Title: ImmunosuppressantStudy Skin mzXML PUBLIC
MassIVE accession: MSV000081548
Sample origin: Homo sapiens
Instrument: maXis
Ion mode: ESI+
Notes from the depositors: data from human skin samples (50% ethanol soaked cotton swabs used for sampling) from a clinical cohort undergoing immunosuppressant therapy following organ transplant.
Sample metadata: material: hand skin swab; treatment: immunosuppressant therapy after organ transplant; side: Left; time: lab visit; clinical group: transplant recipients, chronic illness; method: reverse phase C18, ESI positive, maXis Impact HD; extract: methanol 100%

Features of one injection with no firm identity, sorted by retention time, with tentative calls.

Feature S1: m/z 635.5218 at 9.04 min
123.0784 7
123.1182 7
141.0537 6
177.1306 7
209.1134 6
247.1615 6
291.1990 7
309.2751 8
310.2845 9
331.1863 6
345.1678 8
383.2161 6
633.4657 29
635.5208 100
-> No confident formula. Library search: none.

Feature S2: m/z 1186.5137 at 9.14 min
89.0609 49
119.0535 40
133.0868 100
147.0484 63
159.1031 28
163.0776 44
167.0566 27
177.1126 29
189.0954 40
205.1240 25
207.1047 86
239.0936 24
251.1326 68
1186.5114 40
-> Low-mass fragments fit 133.0868 C6H13O3+. Commonly read as 133.0868 (polyethylene glycol unit), though other structures fit. No confident formula. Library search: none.

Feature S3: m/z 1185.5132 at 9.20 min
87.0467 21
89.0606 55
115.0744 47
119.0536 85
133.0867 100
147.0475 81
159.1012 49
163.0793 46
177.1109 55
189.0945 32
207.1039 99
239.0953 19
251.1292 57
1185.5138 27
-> Low-mass fragments fit 133.0867 C6H13O3+, 89.0606 C4H9O2+. Commonly read as 133.0867 (polyethylene glycol unit), 89.0606 (polyethylene glycol unit), though other structures fit. No confident formula. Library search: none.

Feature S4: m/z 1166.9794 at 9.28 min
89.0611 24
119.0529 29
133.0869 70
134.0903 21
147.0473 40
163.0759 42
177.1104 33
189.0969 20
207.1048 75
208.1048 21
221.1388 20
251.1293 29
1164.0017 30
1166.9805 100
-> Low-mass fragments fit 133.0869 C6H13O3+. Commonly read as 133.0869 (polyethylene glycol unit), though other structures fit. No confident formula. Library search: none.

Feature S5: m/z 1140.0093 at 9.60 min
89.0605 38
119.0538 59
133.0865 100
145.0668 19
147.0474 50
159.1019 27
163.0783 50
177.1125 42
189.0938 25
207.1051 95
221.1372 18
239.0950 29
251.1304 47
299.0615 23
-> Low-mass fragments fit 159.1019 C8H15O3+, 133.0865 C6H13O3+, 89.0605 C4H9O2+. Commonly read as 133.0865 (polyethylene glycol unit), 89.0605 (polyethylene glycol unit), though other structures fit. No confident formula. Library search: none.

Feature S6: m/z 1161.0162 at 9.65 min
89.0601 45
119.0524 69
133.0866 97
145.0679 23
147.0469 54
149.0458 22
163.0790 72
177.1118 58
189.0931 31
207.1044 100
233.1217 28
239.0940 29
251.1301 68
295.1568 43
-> Low-mass fragments fit 133.0866 C6H13O3+, 89.0601 C4H9O2+. Commonly read as 133.0866 (polyethylene glycol unit), 89.0601 (polyethylene glycol unit), though other structures fit. No confident formula. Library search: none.

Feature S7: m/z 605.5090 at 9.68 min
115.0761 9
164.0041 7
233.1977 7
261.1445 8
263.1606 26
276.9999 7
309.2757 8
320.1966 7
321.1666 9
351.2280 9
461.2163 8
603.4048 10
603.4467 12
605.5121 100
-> Low-mass fragments fit 115.0761 C6H11O2+. No confident formula. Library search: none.

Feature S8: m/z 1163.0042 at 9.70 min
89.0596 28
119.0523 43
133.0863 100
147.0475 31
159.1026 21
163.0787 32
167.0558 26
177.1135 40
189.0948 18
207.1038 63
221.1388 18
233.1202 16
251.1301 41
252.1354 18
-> Low-mass fragments fit 159.1026 C8H15O3+, 133.0863 C6H13O3+, 89.0596 C4H9O2+. Commonly read as 133.0863 (polyethylene glycol unit), 89.0596 (polyethylene glycol unit), though other structures fit. No confident formula. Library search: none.

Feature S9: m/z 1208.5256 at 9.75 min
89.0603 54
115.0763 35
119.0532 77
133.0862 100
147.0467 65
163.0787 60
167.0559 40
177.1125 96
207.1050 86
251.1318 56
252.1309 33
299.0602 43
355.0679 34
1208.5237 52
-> Low-mass fragments fit 133.0862 C6H13O3+, 115.0763 C6H11O2+, 89.0603 C4H9O2+. Commonly read as 133.0862 (polyethylene glycol unit), 89.0603 (polyethylene glycol unit), though other structures fit. No confident formula. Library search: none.

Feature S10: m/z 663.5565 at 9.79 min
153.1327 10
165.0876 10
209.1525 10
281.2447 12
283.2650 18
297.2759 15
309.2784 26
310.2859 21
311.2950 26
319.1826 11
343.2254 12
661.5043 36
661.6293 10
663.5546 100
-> Best ion formula, uncertain: C41H75O6+.

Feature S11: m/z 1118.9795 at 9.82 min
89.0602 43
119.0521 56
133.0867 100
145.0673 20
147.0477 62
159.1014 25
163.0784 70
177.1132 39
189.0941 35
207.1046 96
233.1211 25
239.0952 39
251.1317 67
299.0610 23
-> Low-mass fragments fit 133.0867 C6H13O3+, 89.0602 C4H9O2+. Commonly read as 133.0867 (polyethylene glycol unit), 89.0602 (polyethylene glycol unit), though other structures fit. No confident formula. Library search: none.

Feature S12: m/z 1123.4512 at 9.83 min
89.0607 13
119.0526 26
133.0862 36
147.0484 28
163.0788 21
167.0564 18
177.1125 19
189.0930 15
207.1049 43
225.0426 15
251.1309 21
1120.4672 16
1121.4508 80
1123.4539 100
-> Low-mass fragments fit 89.0607 C4H9O2+. Commonly read as 89.0607 (polyethylene glycol unit), though other structures fit. No confident formula. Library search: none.

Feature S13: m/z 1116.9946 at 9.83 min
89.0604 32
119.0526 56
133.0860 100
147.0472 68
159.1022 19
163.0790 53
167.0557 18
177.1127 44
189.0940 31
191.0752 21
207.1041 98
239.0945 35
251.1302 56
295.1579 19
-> Low-mass fragments fit 159.1022 C8H15O3+, 89.0604 C4H9O2+. Commonly read as 89.0604 (polyethylene glycol unit), though other structures fit. No confident formula. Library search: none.

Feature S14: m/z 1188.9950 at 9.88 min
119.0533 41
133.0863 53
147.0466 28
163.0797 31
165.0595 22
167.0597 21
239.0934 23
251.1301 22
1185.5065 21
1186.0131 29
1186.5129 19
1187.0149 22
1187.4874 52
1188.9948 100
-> Low-mass fragments fit 133.0863 C6H13O3+. Commonly read as 133.0863 (polyethylene glycol unit), though other structures fit. No confident formula. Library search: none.

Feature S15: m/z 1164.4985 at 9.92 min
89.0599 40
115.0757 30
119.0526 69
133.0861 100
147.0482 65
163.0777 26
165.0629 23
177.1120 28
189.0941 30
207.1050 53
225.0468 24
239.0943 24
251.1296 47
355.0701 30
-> Low-mass fragments fit 115.0757 C6H11O2+, 89.0599 C4H9O2+. Commonly read as 89.0599 (polyethylene glycol unit), though other structures fit. No confident formula. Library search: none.

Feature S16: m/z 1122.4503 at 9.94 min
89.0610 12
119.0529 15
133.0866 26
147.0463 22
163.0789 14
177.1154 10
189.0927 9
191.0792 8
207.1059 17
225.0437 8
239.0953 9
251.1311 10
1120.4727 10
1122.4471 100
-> Low-mass fragments fit 133.0866 C6H13O3+. Commonly read as 133.0866 (polyethylene glycol unit), though other structures fit. No confident formula. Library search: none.
